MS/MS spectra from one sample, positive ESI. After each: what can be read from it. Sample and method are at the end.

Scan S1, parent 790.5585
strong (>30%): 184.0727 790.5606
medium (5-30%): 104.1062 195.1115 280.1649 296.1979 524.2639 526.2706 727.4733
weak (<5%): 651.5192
C42H81NO10P+; most likely C42H80NO10P as [M+H]+. No structure assigned. Class: Glycerophospholipids. Estimated probability 0.79. tR 8.0 min.
Peaks:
  104.1062 C5H14NO+
  280.1649 C16H24O4+•
  296.1979 C13H31NO4P+
  651.5192 C39H71O7+ loss of C3H10NO3P
  790.5606 precursor

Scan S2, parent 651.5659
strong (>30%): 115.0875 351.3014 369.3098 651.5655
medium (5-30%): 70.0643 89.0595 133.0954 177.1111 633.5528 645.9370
Ion formula probably C39H75N2O5+. Estimated probability 0.61. tR 8.0 min.
Peaks:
  70.0643 C4H8N+
  351.3014 C21H39N2O2+
  369.3098 C21H41N2O3+
  633.5528 C39H73N2O4+ loss of H2O
  651.5655 precursor
Possible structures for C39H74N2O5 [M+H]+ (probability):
  CCCCCCCCC=CCCCCCCCC(=O)OC(CCCCCCCC)CCCCCCC(=O)NC(CCCN)C(=O)O 0.18
  CCCCCCCCC=CCCCC(CCCCCCCC(=O)NC(CCCN)C(=O)O)OC(=O)CCCCCCCCCCC 0.03
  not listed 0.79

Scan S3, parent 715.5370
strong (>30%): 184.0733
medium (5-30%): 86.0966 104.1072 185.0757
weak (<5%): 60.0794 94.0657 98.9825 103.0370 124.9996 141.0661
Ion formula probably C39H76N2O7P+. tR 8.1 min.
Peaks:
  86.0966 C5H12N+
  104.1072 C5H14NO+

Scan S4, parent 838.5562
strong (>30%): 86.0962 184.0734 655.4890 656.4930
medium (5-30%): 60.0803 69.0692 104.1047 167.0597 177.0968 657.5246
Ion formula probably C46H81NO10P+. Class: Glycerophospholipids. Estimated probability 0.58. tR 8.2 min.
Peaks:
  60.0803 C3H10N+
  69.0692 C5H9+
  86.0962 C5H12N+
  657.5246 C45H69O3+ loss of CH12NO7P

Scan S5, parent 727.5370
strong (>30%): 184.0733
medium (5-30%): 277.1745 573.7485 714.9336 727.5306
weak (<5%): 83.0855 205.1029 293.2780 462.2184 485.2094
Tentatively the lipid SM 35:4;O3 (C40H75N2O7P, [M+H]+). Estimated probability 0.51. tR 8.2 min.
Peaks:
  83.0855 C6H11+
  727.5306 precursor

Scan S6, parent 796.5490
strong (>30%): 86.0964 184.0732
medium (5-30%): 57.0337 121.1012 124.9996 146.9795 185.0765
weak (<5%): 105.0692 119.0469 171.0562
C44H79NO9P+; most likely C44H78NO9P as [M+H]+. No structure assigned. Class: Glycerophospholipids. Estimated probability 0.77. tR 8.2 min.
Peaks:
  57.0337 C3H5O+
  86.0964 C5H12N+
  105.0692 C8H9+
  121.1012 C9H13+
  124.9996 C2H6O4P+

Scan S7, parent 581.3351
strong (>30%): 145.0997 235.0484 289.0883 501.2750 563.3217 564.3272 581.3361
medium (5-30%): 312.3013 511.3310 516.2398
Precursor loses H2O to 563.3217. No confident formula. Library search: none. tR 8.3 min.

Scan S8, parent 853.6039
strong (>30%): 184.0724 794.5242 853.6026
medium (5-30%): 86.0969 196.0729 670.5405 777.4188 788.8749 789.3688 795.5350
Ion formula probably C47H86N2O9P+. Estimated probability 0.57. tR 8.3 min.
Peaks:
  86.0969 C5H12N+
  196.0729 C6H15NO4P+
  670.5405 C42H72NO5+ loss of C5H14NO4P
  795.5350 C44H78NO9P+•
  853.6026 precursor

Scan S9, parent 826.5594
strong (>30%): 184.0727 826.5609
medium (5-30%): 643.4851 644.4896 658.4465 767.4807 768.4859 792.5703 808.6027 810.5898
Ion formula probably C45H81NO10P+. This scan alone may not settle the call. Estimated probability 0.79. tR 8.4 min.
Peaks:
  643.4851 C40H68O4P+ loss of C5H13NO6
  644.4896 C39H66NO6+ loss of C6H15O4P
  658.4465 C35H65NO8P+ loss of C10H16O2
  767.4807 C42H72O10P+ loss of C3H9N
  826.5609 precursor

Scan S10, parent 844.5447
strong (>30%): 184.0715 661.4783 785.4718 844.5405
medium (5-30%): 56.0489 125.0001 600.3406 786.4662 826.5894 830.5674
Ion formula probably C46H80NNaO9P+. Class: Glycerophospholipids. Estimated probability 0.75. tR 8.4 min.
Peaks:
  56.0489 C3H6N+
  600.3406 C32H52NNaO6P+
  785.4718 C43H71NaO9P+ loss of C3H9N
  786.4662 C42H70NNaO9P+ loss of C4H10
  844.5405 precursor

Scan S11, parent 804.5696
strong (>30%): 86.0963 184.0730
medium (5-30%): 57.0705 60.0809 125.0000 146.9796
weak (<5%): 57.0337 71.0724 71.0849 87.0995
Ion formula probably C43H83NO10P+. This scan alone may not settle the call. Estimated probability 0.68. tR 8.4 min.
Peaks:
  57.0337 C3H5O+
  57.0705 C4H9+
  60.0809 C3H10N+
  86.0963 C5H12N+
  125.0000 C2H6O4P+
Possible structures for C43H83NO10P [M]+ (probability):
  C=CC(=O)OCCCCCCCCCCCCCCCC(=O)OC(COC(=O)CCCCCCCCCCCCCCC)COP(=O)(O)OCC[N+](C)(C)C 0.12
  not listed 0.88

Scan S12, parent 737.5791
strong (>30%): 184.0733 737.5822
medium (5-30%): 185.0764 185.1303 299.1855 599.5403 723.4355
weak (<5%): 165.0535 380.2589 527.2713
Ion formula probably C39H82N2O8P+. Estimated probability 0.77. tR 8.5 min.
Peaks:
  299.1855 C16H27O5+
  737.5822 precursor

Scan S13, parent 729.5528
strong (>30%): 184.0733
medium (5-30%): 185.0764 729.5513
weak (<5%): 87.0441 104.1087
Ion formula probably C40H78N2O7P+. Another ion of the same compound would help confirm this. Estimated probability 0.63. tR 8.6 min.

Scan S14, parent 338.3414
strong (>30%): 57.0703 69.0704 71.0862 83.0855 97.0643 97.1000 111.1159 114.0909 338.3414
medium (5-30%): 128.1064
Tentatively the lipid FA 22:1 amide (C22H43NO, [M+H]+). Estimated probability 0.56. tR 8.7 min.
Peaks:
  57.0703 C4H9+
  69.0704 C5H9+
  71.0862 C5H11+
  83.0855 C6H11+
  97.0643 C6H9O+
  97.1000 C7H13+
  111.1159 C8H15+
  114.0909 C6H12NO+
  128.1064 C7H14NO+
  338.3414 precursor

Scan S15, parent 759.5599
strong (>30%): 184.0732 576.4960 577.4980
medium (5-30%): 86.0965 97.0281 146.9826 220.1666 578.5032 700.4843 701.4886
Tentatively the lipid SM 34:0;O4 (C39H81N2O8P, [M+Na]+). Estimated probability 0.61. tR 8.8 min.
Peaks:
  86.0965 C5H12N+
  97.0281 C5H5O2+
  220.1666 C12H23NNaO+
  700.4843 C36H72NNaO8P+ loss of C3H9N

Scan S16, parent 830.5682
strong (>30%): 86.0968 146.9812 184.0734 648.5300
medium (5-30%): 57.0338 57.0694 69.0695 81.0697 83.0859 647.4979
C48H81NO8P+; most likely C48H80NO8P as [M+H]+. No structure assigned. Class: Glycerophospholipids. Estimated probability 0.79. tR 8.9 min.
Peaks:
  57.0338 C3H5O+
  57.0694 C4H9+
  69.0695 C5H9+
  81.0697 C6H9+
  83.0859 C6H11+
  86.0968 C5H12N+
  647.4979 C36H72O7P+ loss of C12H9NO

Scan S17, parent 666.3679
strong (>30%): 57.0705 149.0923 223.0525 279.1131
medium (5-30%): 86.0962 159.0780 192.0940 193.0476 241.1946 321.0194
By mass alone: 86.0962 C5H12N+, 57.0705 C4H9+. No confident formula. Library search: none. tR 8.9 min.

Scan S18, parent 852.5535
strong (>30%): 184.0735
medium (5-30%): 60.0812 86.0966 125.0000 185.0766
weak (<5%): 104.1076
Ion formula probably C48H80NNaO8P+. Another ion of the same compound would help confirm this. Estimated probability 0.56. tR 8.9 min.
Peaks:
  60.0812 C3H10N+
  86.0966 C5H12N+

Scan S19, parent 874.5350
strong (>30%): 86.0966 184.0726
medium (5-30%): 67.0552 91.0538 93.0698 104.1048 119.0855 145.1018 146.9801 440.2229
Ion formula probably C50H78NNaO8P+. Class: Glycerophospholipids. This scan alone may not settle the call. Estimated probability 0.88. tR 9.1 min.
Peaks:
  86.0966 C5H12N+
  91.0538 C7H7+
  93.0698 C7H9+
  119.0855 C9H11+
  145.1018 C11H13+

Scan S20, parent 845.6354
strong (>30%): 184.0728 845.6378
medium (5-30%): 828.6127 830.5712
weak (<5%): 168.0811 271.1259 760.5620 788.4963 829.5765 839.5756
Probably PC 38:3;O, C46H86NO9P, as [M+NH4]+. Estimated probability 0.75. tR 9.1 min.
Peaks:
  828.6127 C46H87NO9P+ loss of NH3
  845.6378 precursor

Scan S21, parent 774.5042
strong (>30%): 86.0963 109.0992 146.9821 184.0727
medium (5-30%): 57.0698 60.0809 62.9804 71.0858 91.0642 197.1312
Ion formula probably C42H74NNaO8P+. This scan alone may not settle the call. Estimated probability 0.73. tR 9.2 min.
Peaks:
  57.0698 C4H9+
  60.0809 C3H10N+
  71.0858 C5H11+
  86.0963 C5H12N+
  146.9821 C2H5NaO4P+
  197.1312 C15H17+

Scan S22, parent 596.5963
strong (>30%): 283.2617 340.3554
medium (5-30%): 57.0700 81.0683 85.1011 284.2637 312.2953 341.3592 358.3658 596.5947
Ion formula probably C38H78NO3+. Estimated probability 0.59. tR 9.3 min.
Peaks:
  57.0700 C4H9+
  85.1011 C6H13+
  283.2617 C18H35O2+
  340.3554 C22H46NO+
  358.3658 C22H48NO2+
  596.5947 precursor

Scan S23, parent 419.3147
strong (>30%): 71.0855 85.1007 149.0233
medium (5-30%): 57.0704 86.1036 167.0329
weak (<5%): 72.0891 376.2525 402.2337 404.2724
Candidate ion formulas, none certain: C26H43O4+, score 0.87. Top candidate: [M+H]+ of C26H42O4. If C26H43O4+: main product ions: 167.0329 C8H7O4+, 149.0233 C8H5O3+, 85.1007 C6H13+, 71.0855 C5H11+, 57.0704 C4H9+. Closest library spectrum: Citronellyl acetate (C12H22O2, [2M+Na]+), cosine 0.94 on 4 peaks; too weak to name it. tR 9.4 min.

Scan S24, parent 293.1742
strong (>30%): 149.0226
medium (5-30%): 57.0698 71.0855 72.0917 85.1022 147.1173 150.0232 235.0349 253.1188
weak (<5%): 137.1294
C17H25O4+; most likely C17H24O4 as [M+H]+. No structure assigned. Class: Benzene and substituted derivatives. This scan alone may not settle the call. Estimated probability 0.92. tR 9.5 min.
Peaks:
  57.0698 C4H9+
  71.0855 C5H11+
  147.1173 C11H15+ loss of C6H10O4
  149.0226 C8H5O3+ loss of C9H20O
Possible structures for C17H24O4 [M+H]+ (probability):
  monoisononyl phthalate, CC(C)CCCCCCOC(=O)c1ccccc1C(=O)O 0.12
  1-O-butyl 2-O-pentyl benzene-1,2-dicarboxylate, CCCCCOC(=O)c1ccccc1C(=O)OCCCC 0.07
  2-nonoxycarbonylbenzoic acid, CCCCCCCCCOC(=O)c1ccccc1C(=O)O 0.04
  not listed 0.77

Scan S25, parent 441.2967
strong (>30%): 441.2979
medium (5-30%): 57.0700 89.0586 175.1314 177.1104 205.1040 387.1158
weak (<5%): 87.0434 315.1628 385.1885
Tentatively Diisononyl phthalate, CC(C)CCCCCCOC(=O)c1ccccc1C(=O)OCCCCCCC(C)C or a related isomer (C26H42O4, [M+Na]+). tR 9.7 min.

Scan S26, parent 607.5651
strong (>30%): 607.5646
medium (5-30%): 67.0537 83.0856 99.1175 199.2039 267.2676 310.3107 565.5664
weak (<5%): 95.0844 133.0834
The ion is C39H75O4+. tR 9.8 min.

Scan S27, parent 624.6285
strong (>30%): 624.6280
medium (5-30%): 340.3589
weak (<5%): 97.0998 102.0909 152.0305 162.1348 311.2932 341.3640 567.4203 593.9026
The ion is C40H82NO3+. This scan alone may not settle the call. tR 9.9 min.

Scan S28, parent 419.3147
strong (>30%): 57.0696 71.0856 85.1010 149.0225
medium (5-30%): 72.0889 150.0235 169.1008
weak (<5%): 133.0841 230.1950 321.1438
Candidate ion formulas, none certain: C26H43O4+, score 0.70. Top candidate: [M+H]+ of C26H42O4. If C26H43O4+: fragment formulas: 169.1008 C13H13+, 149.0225 C8H5O3+, 85.1010 C6H13+, 71.0856 C5H11+, 57.0696 C4H9+. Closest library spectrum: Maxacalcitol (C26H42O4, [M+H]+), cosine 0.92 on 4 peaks; too weak to name it. tR 10.0 min.

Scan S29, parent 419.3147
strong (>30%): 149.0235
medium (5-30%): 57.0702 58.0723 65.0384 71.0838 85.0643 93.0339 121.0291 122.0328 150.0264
Tentatively Diisononyl phthalate, CC(C)CCCCCCOC(=O)c1ccccc1C(=O)OCCCCCCC(C)C or a related isomer (C26H42O4, [M+H]+). Class: Benzene and substituted derivatives. Estimated probability 0.59. tR 10.5 min.
Peaks:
  57.0702 C4H9+
  65.0384 C5H5+
  85.0643 C5H9O+
  93.0339 C6H5O+
  121.0291 C7H5O2+
  149.0235 C8H5O3+
Possible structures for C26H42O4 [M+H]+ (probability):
  Diisononyl phthalate, CC(C)CCCCCCOC(=O)c1ccccc1C(=O)OCCCCCCC(C)C 0.59
  CC(C)CCCCCCCOC(=O)c1ccccc1C(=O)OCCCCCC(C)C 0.06
  Dinonyl phthalate, CCCCCCCCCOC(=O)c1ccccc1C(=O)OCCCCCCCCC 0.05
  Bis(3,5,5-trimethylhexyl) phthalate, CC(CCOC(=O)c1ccccc1C(=O)OCCC(C)CC(C)(C)C)CC(C)(C)C 0.05
  CC(C)CCCCCCCCOC(=O)c1ccccc1C(=O)OCCCCC(C)C 0.04
  not listed 0.21

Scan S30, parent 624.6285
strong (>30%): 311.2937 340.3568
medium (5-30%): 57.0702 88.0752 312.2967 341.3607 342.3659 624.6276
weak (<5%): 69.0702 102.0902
Likely 2-[2-hydroxyethyl(octadecyl)amino]ethyl octadecanoate, CCCCCCCCCCCCCCCCCCN(CCO)CCOC(=O)CCCCCCCCCCCCCCCCC or a close isomer (C40H81NO3, [M+H]+). Class: Fatty Acyls. Estimated probability 0.70. tR 10.6 min.
Peaks:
  57.0702 C4H9+
  88.0752 C4H10NO+
  102.0902 C5H12NO+
  311.2937 C20H39O2+
  340.3568 C22H46NO+
  624.6276 precursor
Possible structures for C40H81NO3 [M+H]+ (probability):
  2-[2-hydroxyethyl(octadecyl)amino]ethyl octadecanoate, CCCCCCCCCCCCCCCCCCN(CCO)CCOC(=O)CCCCCCCCCCCCCCCCC 0.70
  not listed 0.30

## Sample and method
Source: Tunicata
Acquired on: 6545 Q-TOF LC/MS
Preparation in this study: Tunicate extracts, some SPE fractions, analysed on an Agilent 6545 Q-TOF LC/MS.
Method: Agilent 6545 Q-TOF LC/MS
Material: tunicate
Project: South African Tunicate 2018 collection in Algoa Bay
